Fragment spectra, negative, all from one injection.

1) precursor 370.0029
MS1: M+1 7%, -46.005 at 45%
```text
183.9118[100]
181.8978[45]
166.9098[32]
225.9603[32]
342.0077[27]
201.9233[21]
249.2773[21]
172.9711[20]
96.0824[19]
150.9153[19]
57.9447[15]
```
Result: Reads as inorganic or metal-containing ion. (p = 0.80). tR 38.7 min. Energy setting: 30.

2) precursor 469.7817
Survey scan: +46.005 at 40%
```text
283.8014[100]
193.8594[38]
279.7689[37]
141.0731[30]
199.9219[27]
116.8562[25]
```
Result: Reads as inorganic or metal-containing ion. (p = 0.65). tR 39.2 min. Energy setting: 30.

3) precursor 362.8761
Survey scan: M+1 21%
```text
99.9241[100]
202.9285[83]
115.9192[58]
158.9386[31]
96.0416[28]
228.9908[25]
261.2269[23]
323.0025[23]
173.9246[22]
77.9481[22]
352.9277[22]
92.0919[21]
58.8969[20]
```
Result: Reads as inorganic or metal-containing ion. (p = 0.65). tR 38.6 min. Energy setting: 30.

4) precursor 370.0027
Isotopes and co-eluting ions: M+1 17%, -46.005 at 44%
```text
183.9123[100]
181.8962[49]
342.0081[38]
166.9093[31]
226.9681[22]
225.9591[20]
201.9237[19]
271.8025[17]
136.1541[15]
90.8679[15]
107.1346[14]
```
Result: Reads as inorganic or metal-containing ion. (p = 0.80). tR 39.3 min. Energy setting: 30.

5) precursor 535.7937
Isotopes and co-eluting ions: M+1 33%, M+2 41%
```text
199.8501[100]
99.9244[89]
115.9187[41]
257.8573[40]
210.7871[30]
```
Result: Reads as inorganic or metal-containing ion. (p = 0.65). tR 38.5 min. Energy setting: 30.

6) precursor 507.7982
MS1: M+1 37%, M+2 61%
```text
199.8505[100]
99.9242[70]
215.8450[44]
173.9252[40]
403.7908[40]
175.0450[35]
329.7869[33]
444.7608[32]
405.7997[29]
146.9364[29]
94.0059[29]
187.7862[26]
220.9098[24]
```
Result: Reads as inorganic or metal-containing ion. (p = 0.80). tR 38.5 min. Energy setting: 30.

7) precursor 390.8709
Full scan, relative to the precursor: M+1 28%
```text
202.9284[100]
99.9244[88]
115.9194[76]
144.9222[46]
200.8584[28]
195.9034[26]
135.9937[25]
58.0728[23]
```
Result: Reads as inorganic or metal-containing ion. (p = 0.65). tR 38.6 min. Energy setting: 30.

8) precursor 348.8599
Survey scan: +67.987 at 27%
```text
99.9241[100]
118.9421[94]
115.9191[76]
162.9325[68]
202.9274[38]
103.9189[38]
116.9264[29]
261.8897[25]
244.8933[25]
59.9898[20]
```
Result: Reads as inorganic or metal-containing ion. (p = 0.80). tR 38.6 min. Energy setting: 30.

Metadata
Organism listed for the study: Reticulitermes speratus
Mass spectrometer: Q Exactive
Sample: tissue: Queen food; isolate: QF_MT552; organism: Reticulitermes speratus
Repository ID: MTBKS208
